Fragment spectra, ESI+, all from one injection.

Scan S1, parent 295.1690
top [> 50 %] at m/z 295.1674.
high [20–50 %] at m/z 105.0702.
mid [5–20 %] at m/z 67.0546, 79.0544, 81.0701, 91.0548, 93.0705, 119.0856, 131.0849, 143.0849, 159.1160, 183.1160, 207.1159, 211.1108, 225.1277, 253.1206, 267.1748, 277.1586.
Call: Losses from the precursor: H2O to 277.1586, CO to 267.1748. By mass alone: 119.0856 C9H11+, 105.0702 C8H9+, 81.0701 C6H9+, 79.0544 C6H7+, 67.0546 C5H7+. Formula: undetermined. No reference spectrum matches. Collision energy 27.5.

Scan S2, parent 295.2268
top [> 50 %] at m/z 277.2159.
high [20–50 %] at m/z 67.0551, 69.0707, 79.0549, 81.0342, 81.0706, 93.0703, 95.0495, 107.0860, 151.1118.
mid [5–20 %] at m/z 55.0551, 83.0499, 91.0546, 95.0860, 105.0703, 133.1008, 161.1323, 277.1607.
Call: Tentatively the lipid FA 18:3;O (C18H30O3, [M+H]+). Confidence 0.55. Collision energy 27.5.
Peaks:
  m/z 55.0551 C4H7+
  m/z 67.0551 C5H7+
  m/z 69.0707 C5H9+
  m/z 79.0549 C6H7+
  m/z 81.0342 C5H5O+
  m/z 81.0706 C6H9+
  m/z 83.0499 C5H7O+
  m/z 91.0546 C7H7+
  m/z 93.0703 C7H9+
  m/z 95.0495 C6H7O+
  m/z 95.0860 C7H11+
  m/z 105.0703 C8H9+
  m/z 107.0860 C8H11+
  m/z 133.1008 C10H13+
  m/z 151.1118 C10H15O+
  m/z 161.1323 C12H17+
  m/z 277.2159 C18H29O2+ loss of H2O

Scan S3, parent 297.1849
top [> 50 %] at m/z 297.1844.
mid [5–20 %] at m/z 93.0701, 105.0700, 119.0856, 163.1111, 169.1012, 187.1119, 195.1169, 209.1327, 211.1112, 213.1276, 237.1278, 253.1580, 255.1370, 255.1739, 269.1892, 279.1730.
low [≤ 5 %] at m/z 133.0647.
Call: The ion is C20H25O2+. Confidence 0.97. Collision energy 27.5.
Peaks:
  m/z 93.0701 C7H9+
  m/z 105.0700 C8H9+
  m/z 119.0856 C9H11+
  m/z 133.0647 C9H9O+
  m/z 163.1111 C11H15O+
  m/z 169.1012 C13H13+
  m/z 187.1119 C13H15O+
  m/z 195.1169 C15H15+
  m/z 209.1327 C16H17+ loss of C4H8O2
  m/z 211.1112 C15H15O+ loss of C5H10O
  m/z 213.1276 C15H17O+ loss of C5H8O
  m/z 237.1278 C17H17O+ loss of C3H8O
  m/z 253.1580 C18H21O+ loss of C2H4O
  m/z 255.1739 C18H23O+ loss of C2H2O
  m/z 297.1844 C20H25O2+ (precursor)

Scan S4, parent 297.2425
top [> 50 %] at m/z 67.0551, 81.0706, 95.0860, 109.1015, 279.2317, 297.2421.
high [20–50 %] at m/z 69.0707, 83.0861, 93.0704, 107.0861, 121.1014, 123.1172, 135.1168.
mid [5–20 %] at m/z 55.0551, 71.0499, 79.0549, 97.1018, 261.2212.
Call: Tentatively the lipid FA 18:1;O2 (C18H34O4, [M+H-H2O]+). Confidence 0.55. Collision energy 27.5.
Peaks:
  m/z 55.0551 C4H7+
  m/z 67.0551 C5H7+
  m/z 69.0707 C5H9+
  m/z 71.0499 C4H7O+
  m/z 79.0549 C6H7+
  m/z 81.0706 C6H9+
  m/z 83.0861 C6H11+
  m/z 93.0704 C7H9+
  m/z 95.0860 C7H11+
  m/z 97.1018 C7H13+
  m/z 107.0861 C8H11+
  m/z 109.1015 C8H13+
  m/z 121.1014 C9H13+
  m/z 123.1172 C9H15+
  m/z 135.1168 C10H15+
  m/z 261.2212 C18H29O+ loss of 2 H2O
  m/z 279.2317 C18H31O2+ loss of H2O
  m/z 297.2421 C18H33O3+ (precursor)

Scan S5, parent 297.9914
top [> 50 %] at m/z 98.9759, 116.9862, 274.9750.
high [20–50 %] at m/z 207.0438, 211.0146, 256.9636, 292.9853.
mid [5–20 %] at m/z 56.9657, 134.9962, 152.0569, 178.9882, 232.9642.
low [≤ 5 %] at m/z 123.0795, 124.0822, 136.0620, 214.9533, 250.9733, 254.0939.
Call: Reads as inorganic or metal-containing ion. Confidence 0.80. Collision energy 27.5.

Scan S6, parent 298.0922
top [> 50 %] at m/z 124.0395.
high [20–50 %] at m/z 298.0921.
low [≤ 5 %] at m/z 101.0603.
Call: Tentative composition C13H16NO7+. Confidence 0.81. Collision energy 27.5.
Peaks:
  m/z 124.0395 C6H6NO2+
  m/z 298.0921 C13H16NO7+ (precursor)

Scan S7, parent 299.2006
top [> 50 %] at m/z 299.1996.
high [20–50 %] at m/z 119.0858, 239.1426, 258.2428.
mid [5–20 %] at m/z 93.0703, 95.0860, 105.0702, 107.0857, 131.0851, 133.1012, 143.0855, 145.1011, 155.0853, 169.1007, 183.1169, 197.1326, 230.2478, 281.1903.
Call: The ion is C20H27O2+. Confidence 1.00. Collision energy 27.5.
Peaks:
  m/z 93.0703 C7H9+
  m/z 95.0860 C7H11+
  m/z 105.0702 C8H9+
  m/z 107.0857 C8H11+
  m/z 119.0858 C9H11+
  m/z 131.0851 C10H11+
  m/z 133.1012 C10H13+
  m/z 143.0855 C11H11+
  m/z 145.1011 C11H13+
  m/z 155.0853 C12H11+
  m/z 169.1007 C13H13+
  m/z 183.1169 C14H15+
  m/z 197.1326 C15H17+
  m/z 239.1426 C17H19O+ loss of C3H8O
  m/z 281.1903 C20H25O+ loss of H2O
  m/z 299.1996 C20H27O2+ (precursor)

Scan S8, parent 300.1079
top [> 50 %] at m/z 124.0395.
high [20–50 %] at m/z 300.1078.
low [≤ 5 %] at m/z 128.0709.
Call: C13H18NO7+; most likely C13H17NO7 as [M+H]+. No structure assigned. Confidence 0.79. Collision energy 27.5.
Peaks:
  m/z 124.0395 C6H6NO2+
  m/z 300.1078 C13H18NO7+ (precursor)

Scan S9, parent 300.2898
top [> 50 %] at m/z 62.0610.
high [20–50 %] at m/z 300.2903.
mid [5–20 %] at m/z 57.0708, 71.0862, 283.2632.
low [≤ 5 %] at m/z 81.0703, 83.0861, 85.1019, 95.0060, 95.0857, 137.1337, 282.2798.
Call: Tentative composition C18H38NO2+. The call may need more than this one scan. Confidence 0.78. Collision energy 27.5.
Chance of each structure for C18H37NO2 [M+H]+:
  Palmitoylethanolamide, CCCCCCCCCCCCCCCC(=O)NCCO, p=0.56
  other, p=0.44
Peaks:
  m/z 57.0708 C4H9+
  m/z 62.0610 C2H8NO+
  m/z 71.0862 C5H11+
  m/z 283.2632 C18H35O2+ loss of NH3
  m/z 300.2903 C18H38NO2+ (precursor)

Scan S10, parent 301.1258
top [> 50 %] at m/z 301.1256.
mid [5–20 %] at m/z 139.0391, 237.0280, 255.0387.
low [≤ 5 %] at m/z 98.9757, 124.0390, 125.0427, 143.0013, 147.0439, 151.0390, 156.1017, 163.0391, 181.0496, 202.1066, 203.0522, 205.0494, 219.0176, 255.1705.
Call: By mass alone: 156.1017 C8H14NO2+, 124.0390 C6H6NO2+. Formula: undetermined. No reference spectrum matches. Collision energy 27.5.

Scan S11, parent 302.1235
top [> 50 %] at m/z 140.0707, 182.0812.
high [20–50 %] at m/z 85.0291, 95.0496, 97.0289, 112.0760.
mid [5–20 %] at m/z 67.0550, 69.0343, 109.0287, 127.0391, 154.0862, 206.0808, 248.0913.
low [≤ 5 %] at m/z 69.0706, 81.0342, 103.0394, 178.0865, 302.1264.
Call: C13H20NO7+; most likely C13H19NO7 as [M+H]+. No structure assigned. Confidence 0.86. Collision energy 27.5.
Chance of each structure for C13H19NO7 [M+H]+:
  CCC1=C(C)C(=O)N(C2OC(CO)C(O)C(O)C2O)C1=O, p=0.39
  other, p=0.61
Peaks:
  m/z 67.0550 C5H7+
  m/z 69.0343 C4H5O+
  m/z 85.0291 C4H5O2+
  m/z 95.0496 C6H7O+
  m/z 97.0289 C5H5O2+
  m/z 109.0287 C6H5O2+
  m/z 112.0760 C6H10NO+
  m/z 127.0391 C6H7O3+
  m/z 140.0707 C7H10NO2+
  m/z 154.0862 C8H12NO2+
  m/z 182.0812 C9H12NO3+
  m/z 206.0808 C11H12NO3+ loss of C2H8O4
  m/z 248.0913 C13H14NO4+ loss of 3 H2O
  m/z 302.1264 C13H20NO7+ (precursor)

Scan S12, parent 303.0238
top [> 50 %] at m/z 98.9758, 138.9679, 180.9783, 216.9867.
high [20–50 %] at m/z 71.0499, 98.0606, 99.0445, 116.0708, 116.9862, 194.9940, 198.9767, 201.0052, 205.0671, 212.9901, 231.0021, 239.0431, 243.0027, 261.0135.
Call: Losses from the precursor: C2H2O to 261.0135, C2H4O2 to 243.0027. By mass alone: 99.0445 C5H7O2+, 98.0606 C5H8NO+. Formula: undetermined. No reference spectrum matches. Collision energy 27.5.

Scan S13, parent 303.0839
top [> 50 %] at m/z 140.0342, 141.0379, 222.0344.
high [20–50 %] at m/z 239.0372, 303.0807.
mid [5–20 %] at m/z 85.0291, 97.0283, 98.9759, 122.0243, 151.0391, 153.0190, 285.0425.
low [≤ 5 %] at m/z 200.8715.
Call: By mass alone: 140.0342 C6H6NO3+, 97.0283 C5H5O2+. Formula: undetermined. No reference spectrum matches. Collision energy 27.5.

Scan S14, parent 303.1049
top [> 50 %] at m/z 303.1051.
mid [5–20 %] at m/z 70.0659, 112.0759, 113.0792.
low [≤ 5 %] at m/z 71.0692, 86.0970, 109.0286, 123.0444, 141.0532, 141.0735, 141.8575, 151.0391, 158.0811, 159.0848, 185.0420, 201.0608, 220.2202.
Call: Losses from the precursor: C6H10O5 to 141.0532. By mass alone: 158.0811 C7H12NO3+, 123.0444 C7H7O2+, 112.0759 C6H10NO+, 109.0286 C6H5O2+. Formula: undetermined. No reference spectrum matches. Collision energy 27.5.

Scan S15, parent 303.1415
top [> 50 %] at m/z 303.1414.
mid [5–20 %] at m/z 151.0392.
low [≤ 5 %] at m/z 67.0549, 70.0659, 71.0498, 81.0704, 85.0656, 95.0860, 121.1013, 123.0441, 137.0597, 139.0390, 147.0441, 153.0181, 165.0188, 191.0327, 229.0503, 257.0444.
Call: By mass alone: 123.0441 C7H7O2+, 121.1013 C9H13+, 95.0860 C7H11+, 81.0704 C6H9+. Formula: undetermined. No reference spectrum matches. Collision energy 27.5.

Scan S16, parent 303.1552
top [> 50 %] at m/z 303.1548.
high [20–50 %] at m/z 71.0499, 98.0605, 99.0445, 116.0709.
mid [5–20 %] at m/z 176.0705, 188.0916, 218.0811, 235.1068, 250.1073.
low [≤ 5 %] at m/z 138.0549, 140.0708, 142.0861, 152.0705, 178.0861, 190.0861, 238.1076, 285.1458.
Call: Tentatively Mycosporine glutaminol, COC1=C(NC(CO)CCC(N)=O)CC(O)(CO)CC1=O (C13H22N2O6, [M+H]+). Likely class: Carboxylic acids and derivatives. Confidence 0.63. Collision energy 27.5.
Chance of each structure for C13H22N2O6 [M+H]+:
  Mycosporine glutaminol, COC1=C(NC(CO)CCC(N)=O)CC(O)(CO)CC1=O, p=0.63
  Mycosporine-ornithine, COC1=C(NCCCC(N)C(=O)O)CC(O)(CO)CC1=O, p=0.07
  other, p=0.30
Peaks:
  m/z 71.0499 C4H7O+
  m/z 98.0605 C5H8NO+
  m/z 99.0445 C5H7O2+
  m/z 116.0709 C5H10NO2+
  m/z 138.0549 C7H8NO2+
  m/z 140.0708 C7H10NO2+
  m/z 142.0861 C7H12NO2+
  m/z 152.0705 C8H10NO2+
  m/z 176.0705 C10H10NO2+
  m/z 178.0861 C10H12NO2+
  m/z 188.0916 C8H14NO4+
  m/z 190.0861 C11H12NO2+
  m/z 218.0811 C12H12NO3+ loss of CH11NO3
  m/z 238.1076 C12H16NO4+ loss of CH7NO2
  m/z 250.1073 C13H16NO4+ loss of 2 H2O + NH3
  m/z 303.1548 C13H23N2O6+ (precursor)

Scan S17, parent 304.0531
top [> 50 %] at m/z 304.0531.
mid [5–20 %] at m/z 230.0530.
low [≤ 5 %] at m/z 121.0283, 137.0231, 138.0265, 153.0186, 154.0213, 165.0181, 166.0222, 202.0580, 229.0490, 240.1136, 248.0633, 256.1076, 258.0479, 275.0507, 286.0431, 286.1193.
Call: Losses from the precursor: H2O to 286.0431, CH2O2 to 258.0479, C2H2O3 to 230.0530. By mass alone: 165.0181 C8H5O4+, 137.0231 C7H5O3+. Formula: undetermined. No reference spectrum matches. Collision energy 27.5.

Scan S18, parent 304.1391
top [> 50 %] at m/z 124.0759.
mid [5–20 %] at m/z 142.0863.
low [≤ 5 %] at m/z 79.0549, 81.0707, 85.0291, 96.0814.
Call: C13H22NO7+; most likely C13H21NO7 as [M+H]+. No structure assigned. Confidence 0.77. Collision energy 27.5.
Peaks:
  m/z 85.0291 C4H5O2+
  m/z 96.0814 C6H10N+
  m/z 124.0759 C7H10NO+
  m/z 142.0863 C7H12NO2+

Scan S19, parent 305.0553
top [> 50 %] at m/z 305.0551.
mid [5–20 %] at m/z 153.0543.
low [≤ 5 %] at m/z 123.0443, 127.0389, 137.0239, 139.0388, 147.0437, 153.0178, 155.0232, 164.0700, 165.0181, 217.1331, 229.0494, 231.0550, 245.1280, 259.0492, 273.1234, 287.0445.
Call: Losses from the precursor: H2O to 287.0445, CH2O2 to 259.0492, C2H2O3 to 231.0550. By mass alone: 165.0181 C8H5O4+, 153.0543 C8H9O3+, 139.0388 C7H7O3+, 127.0389 C6H7O3+, 123.0443 C7H7O2+. Formula: undetermined. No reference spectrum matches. Collision energy 27.5.

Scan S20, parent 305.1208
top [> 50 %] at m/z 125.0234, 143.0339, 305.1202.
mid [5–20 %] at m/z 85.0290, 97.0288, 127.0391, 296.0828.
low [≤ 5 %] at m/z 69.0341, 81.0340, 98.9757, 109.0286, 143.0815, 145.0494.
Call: By mass alone: 127.0391 C6H7O3+, 125.0234 C6H5O3+, 97.0288 C5H5O2+. Tentative formulas, best first: C11H22NaO8+ 0.16. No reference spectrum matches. Collision energy 27.5.

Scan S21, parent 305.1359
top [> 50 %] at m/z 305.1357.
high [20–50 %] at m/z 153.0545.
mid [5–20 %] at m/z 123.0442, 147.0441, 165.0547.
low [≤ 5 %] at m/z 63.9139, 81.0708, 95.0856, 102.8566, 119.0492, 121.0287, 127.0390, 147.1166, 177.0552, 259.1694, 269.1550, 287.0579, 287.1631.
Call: Tentative composition C15H22NaO5+. Confidence 0.81. Collision energy 27.5.
Peaks:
  m/z 123.0442 C7H7O2+
  m/z 147.0441 C9H7O2+
  m/z 153.0545 C8H9O3+
  m/z 165.0547 C9H9O3+
  m/z 177.0552 C10H9O3+
  m/z 305.1357 C15H22NaO5+ (precursor)

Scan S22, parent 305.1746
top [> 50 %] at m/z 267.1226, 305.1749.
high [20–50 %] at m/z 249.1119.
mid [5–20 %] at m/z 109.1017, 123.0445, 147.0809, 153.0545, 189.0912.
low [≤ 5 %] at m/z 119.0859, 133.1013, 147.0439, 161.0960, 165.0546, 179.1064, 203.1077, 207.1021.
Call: C18H25O4+; most likely C18H24O4 as [M+H]+. No structure assigned. Collision energy 27.5.

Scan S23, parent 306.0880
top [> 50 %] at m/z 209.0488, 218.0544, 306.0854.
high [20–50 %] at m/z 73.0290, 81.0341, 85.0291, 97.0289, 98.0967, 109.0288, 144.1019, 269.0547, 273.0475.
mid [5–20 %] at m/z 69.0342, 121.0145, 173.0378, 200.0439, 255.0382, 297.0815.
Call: By mass alone: 109.0288 C6H5O2+, 98.0967 C6H12N+, 97.0289 C5H5O2+. Formula: undetermined. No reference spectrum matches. Collision energy 27.5.

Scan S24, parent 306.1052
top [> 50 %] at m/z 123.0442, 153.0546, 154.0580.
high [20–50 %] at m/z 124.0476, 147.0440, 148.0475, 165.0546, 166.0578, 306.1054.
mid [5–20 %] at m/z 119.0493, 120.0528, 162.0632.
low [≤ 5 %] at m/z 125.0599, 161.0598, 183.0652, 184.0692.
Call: By mass alone: 153.0546 C8H9O3+, 123.0442 C7H7O2+. Formula: undetermined. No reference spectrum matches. Collision energy 27.5.

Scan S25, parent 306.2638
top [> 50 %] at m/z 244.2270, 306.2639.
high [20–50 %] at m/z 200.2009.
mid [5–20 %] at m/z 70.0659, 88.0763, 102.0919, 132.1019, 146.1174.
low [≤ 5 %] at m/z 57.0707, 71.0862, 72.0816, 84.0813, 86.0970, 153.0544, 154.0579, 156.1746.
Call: Tentatively 2-[2-[2-(2-hydroxyethoxy)ethyl-octylamino]ethoxy]ethanol, CCCCCCCCN(CCOCCO)CCOCCO (C16H35NO4, [M+H]+). Confidence 0.59. Collision energy 27.5.
Chance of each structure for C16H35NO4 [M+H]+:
  2-[2-[2-(2-hydroxyethoxy)ethyl-octylamino]ethoxy]ethanol, CCCCCCCCN(CCOCCO)CCOCCO, p=0.59
  other, p=0.41
Peaks:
  m/z 70.0659 C4H8N+
  m/z 86.0970 C5H12N+
  m/z 88.0763 C4H10NO+
  m/z 102.0919 C5H12NO+
  m/z 132.1019 C6H14NO2+
  m/z 146.1174 C7H16NO2+
  m/z 156.1746 C10H22N+
  m/z 200.2009 C12H26NO+
  m/z 244.2270 C14H30NO2+ loss of C2H6O2
  m/z 306.2639 C16H36NO4+ (precursor)

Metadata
Study organism: Taxus wallichiana var. chinensis
Mass spectrometer: Q Exactive
Data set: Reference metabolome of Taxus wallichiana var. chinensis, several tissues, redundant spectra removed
